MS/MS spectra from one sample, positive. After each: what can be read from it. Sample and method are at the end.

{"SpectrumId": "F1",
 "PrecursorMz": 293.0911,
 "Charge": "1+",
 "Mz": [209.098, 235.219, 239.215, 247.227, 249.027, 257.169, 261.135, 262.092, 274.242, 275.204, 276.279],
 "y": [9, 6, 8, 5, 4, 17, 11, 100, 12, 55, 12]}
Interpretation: Ion formula C17H13N2O3+; adduct and structure open. This scan alone may not settle the call. Much of the strong signal is not assigned to this ion. Retention 5.9 min.

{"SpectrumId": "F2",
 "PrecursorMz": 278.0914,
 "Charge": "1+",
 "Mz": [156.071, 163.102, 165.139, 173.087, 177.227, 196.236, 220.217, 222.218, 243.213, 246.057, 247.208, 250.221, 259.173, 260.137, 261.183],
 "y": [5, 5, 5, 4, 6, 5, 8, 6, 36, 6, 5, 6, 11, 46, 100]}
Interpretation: Ion formula C16H12N3O2+; adduct and structure open. This scan alone may not settle the call. Much of the strong signal is not assigned to this ion. Retention 6.2 min.

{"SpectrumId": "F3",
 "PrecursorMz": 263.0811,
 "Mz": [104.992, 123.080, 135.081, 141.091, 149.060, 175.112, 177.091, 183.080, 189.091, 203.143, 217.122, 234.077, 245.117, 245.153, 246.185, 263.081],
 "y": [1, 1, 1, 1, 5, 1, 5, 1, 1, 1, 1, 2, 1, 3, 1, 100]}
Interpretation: Small ions: 141.091 C8H13O2+. Retention 7.4 min.

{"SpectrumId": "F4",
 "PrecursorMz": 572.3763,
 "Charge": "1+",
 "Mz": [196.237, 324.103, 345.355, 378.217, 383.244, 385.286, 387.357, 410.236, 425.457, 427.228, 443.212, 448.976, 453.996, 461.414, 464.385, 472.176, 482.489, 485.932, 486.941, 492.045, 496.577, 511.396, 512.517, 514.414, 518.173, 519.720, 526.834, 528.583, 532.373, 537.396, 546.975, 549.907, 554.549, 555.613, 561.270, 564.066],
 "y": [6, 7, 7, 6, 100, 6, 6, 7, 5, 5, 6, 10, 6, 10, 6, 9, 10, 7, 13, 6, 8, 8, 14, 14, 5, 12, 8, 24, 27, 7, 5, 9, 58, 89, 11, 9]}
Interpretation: Ion formula probably C30H54NO9+. This ion alone may not settle the call. Much of the strong signal is not assigned to this ion. Retention 9.5 min.

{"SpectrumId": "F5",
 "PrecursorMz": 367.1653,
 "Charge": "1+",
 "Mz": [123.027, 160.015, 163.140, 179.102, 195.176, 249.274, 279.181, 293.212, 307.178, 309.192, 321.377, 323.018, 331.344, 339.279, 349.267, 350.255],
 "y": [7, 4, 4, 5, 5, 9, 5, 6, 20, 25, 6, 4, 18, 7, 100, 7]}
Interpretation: Ion formula probably C22H19N6+. This scan alone may not settle the call. Much of the strong signal is not assigned to this ion. Retention 14.9 min.

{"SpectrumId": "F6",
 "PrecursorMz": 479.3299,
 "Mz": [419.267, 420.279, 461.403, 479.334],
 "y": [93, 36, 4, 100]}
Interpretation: Ion formula probably C24H49NO6P+. What was isolated is the M+1 isotope of that ion. Retention 19.0 min.

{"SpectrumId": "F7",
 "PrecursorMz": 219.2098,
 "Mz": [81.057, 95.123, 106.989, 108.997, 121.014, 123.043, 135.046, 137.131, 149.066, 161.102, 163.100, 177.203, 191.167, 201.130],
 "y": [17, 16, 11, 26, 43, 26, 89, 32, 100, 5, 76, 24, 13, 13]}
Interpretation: Ion formula C16H27+; adduct and structure open. This scan alone may not settle the call. Much of the strong signal is not assigned to this ion. Retention 20.9 min.

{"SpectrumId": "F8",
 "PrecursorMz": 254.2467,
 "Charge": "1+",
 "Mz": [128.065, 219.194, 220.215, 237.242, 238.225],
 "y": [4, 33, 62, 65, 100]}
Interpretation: Ion formula C16H32NO+; adduct and structure open. This scan alone may not settle the call. Much of the strong signal is not assigned to this ion. Retention 21.2 min.

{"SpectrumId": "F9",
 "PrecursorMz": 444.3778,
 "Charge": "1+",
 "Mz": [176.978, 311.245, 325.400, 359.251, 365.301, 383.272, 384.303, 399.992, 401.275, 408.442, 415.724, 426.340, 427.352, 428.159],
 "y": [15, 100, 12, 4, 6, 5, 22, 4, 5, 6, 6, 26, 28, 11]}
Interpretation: Candidate ion formulas, none certain: C24H50N3O4+ (score 0.28, explains 30%). Mass differences fit NH3 to 427.352. Retention 26.3 min.

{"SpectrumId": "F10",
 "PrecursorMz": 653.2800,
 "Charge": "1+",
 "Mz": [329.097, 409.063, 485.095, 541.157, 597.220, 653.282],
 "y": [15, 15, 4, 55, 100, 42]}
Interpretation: Candidate ion formulas, none certain: C36H42N2NaO8+ (score 0.22, explains 96%). Mass differences fit C4H8 to 597.220. Retention 28.7 min.

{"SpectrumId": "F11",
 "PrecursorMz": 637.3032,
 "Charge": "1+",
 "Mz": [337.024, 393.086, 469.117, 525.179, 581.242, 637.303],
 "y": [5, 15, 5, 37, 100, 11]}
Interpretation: Candidate ion formulas, none certain: C29H49O15+ (score 0.87, explains 91%); C27H50NaO15+ (score 0.09, explains 91%). Top candidate: [M+H]+ of C29H48O15. If C29H49O15+: peaks explained: 581.242 C25H41O15+, 525.179 C21H33O15+, 469.117 C17H25O15+, 393.086 C11H21O15+, 337.024 C7H13O15+. Mass differences fit C4H8 to 581.242. Retention 33.3 min.

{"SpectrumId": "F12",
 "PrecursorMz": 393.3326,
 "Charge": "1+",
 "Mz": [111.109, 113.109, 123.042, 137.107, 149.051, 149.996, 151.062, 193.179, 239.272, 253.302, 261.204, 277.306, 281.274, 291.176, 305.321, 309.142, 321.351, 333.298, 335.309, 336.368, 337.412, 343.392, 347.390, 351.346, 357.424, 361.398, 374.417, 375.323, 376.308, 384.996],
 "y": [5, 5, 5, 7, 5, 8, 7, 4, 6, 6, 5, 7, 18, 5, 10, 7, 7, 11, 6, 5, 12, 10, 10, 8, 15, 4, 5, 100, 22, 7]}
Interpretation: Candidate ion formulas, none certain: C21H41N6O+ (score 0.12, explains 33%). Mass differences fit NH3 to 376.308, H2O to 375.323. Small ions: 137.107 C8H13N2+. Retention 36.8 min.

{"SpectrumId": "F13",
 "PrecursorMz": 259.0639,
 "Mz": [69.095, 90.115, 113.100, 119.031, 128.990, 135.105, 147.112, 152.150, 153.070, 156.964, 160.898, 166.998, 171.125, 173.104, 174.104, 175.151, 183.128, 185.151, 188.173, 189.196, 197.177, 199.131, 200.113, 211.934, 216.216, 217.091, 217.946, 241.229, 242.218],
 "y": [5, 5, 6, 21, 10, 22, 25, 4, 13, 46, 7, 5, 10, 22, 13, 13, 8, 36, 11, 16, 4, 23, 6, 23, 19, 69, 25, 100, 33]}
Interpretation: Small ions: 153.070 C12H9+. Retention 41.4 min.

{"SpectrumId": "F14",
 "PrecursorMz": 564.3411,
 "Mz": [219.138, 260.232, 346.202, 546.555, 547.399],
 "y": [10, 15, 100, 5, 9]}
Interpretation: Candidate ion formulas, none certain: C33H46N3O5+ (score 0.28, explains 67%). Retention 43.0 min.

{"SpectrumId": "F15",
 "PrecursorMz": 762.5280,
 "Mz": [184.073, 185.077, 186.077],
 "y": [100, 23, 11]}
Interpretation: Ion C40H77NO10P+, likely [M+H]+ of C40H76NO10P; structure open. Likely class: Glycerophospholipids. Estimated probability 0.97. Retention 52.1 min.
Annotated peaks: 184.073: C5H15NO4P+

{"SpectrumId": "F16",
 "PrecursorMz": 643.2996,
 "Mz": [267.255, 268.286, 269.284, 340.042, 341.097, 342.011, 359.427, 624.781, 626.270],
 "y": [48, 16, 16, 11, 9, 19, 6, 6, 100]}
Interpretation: Candidate ion formulas, none certain: C38H44FN2O4S+ (score 0.10, explains 74%). Retention 53.0 min.

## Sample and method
Organism or sample type: Homo sapiens
Acquired on: LTQ Orbitrap Velos
Time: 3 hours
Material: Calu-3 2B4 cells
Treatment: MERS-CoV delta4b mutant infection
Method: lipidomics, positive mode
Data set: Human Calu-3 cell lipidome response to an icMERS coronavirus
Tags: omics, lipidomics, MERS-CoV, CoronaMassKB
